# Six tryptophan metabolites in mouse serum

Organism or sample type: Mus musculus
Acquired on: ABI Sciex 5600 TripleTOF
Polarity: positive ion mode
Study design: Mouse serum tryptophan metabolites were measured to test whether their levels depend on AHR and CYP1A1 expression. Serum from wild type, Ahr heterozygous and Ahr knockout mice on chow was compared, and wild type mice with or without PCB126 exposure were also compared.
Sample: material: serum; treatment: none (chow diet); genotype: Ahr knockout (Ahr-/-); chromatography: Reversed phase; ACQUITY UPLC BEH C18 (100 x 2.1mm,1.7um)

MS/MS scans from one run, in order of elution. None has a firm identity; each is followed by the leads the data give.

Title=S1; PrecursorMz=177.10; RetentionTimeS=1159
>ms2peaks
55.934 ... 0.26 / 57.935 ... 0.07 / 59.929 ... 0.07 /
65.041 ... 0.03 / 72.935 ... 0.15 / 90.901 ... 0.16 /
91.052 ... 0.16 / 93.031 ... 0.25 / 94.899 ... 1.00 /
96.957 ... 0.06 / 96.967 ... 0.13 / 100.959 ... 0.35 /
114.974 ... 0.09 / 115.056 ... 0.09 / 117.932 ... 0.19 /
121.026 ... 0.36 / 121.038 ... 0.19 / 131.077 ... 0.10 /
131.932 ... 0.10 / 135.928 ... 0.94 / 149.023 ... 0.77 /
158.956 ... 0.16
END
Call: Reads as inorganic or metal-containing ion. A better scan would help confirm this.

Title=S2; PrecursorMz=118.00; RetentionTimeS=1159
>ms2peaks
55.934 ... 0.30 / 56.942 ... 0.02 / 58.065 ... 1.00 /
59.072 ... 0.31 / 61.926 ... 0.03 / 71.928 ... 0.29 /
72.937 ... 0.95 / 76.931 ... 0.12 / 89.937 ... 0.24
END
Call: Reads as inorganic or metal-containing ion.

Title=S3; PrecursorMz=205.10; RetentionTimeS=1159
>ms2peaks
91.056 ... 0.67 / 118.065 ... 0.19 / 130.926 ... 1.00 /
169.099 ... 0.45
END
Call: Reads as inorganic or metal-containing ion. A better scan would help confirm this.

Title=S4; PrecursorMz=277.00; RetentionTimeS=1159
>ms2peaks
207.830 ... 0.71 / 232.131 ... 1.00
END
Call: Reads as inorganic or metal-containing ion. A better scan would help confirm this.

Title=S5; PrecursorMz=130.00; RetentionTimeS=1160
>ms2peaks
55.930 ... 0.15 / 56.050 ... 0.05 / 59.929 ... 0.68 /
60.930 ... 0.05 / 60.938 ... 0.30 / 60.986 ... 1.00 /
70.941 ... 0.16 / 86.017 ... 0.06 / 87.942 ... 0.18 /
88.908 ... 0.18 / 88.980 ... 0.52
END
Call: Reads as inorganic or metal-containing ion.

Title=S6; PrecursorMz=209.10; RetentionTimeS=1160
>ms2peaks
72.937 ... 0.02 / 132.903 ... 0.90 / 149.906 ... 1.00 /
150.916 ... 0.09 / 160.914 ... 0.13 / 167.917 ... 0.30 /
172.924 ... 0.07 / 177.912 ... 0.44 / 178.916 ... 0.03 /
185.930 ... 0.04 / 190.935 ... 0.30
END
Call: Reads as inorganic or metal-containing ion.

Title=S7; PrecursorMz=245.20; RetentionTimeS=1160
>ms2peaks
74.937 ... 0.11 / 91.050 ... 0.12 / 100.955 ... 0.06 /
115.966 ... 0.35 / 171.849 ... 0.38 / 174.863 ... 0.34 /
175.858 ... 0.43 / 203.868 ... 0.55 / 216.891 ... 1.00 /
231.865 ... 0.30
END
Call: Reads as inorganic or metal-containing ion. A better scan would help confirm this.

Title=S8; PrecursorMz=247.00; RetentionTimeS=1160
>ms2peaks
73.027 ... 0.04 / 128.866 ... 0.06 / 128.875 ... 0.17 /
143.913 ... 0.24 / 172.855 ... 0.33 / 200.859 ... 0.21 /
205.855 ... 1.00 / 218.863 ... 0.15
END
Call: Reads as inorganic or metal-containing ion. A better scan would help confirm this.

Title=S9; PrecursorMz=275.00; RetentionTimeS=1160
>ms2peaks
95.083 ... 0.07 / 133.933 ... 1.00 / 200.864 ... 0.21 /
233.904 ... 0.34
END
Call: Reads as inorganic or metal-containing ion. A better scan would help confirm this.

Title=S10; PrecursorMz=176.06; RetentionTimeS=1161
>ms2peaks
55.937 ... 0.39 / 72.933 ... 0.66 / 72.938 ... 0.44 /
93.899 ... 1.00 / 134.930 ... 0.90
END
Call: Reads as inorganic or metal-containing ion. A better scan would help confirm this.

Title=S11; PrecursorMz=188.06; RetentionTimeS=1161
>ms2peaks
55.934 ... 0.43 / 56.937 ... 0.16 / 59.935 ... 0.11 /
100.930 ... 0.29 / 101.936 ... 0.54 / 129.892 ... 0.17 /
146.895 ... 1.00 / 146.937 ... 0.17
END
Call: Reads as inorganic or metal-containing ion. A better scan would help confirm this.

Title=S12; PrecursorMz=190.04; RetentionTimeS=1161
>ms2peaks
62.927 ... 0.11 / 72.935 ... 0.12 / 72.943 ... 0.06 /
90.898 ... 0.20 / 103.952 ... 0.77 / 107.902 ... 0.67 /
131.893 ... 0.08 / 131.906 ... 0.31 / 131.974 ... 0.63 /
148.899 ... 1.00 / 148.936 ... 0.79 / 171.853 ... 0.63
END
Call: Reads as inorganic or metal-containing ion. A better scan would help confirm this.

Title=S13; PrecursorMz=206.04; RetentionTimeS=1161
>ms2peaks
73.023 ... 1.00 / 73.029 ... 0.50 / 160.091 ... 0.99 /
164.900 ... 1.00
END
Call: Reads as inorganic or metal-containing ion. A better scan would help confirm this.

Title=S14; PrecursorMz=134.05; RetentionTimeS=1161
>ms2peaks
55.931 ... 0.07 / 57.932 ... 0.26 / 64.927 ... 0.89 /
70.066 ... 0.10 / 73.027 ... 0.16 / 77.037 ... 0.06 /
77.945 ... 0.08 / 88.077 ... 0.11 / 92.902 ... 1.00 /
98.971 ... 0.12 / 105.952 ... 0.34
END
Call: Reads as inorganic or metal-containing ion.

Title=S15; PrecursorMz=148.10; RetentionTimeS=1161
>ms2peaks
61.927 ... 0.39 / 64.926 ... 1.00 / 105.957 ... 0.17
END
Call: Reads as inorganic or metal-containing ion. A better scan would help confirm this.

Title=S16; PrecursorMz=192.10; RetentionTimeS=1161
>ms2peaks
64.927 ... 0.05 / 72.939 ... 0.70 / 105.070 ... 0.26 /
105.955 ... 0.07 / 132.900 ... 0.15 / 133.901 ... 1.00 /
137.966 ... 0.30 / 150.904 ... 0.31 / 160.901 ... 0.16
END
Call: Reads as inorganic or metal-containing ion.
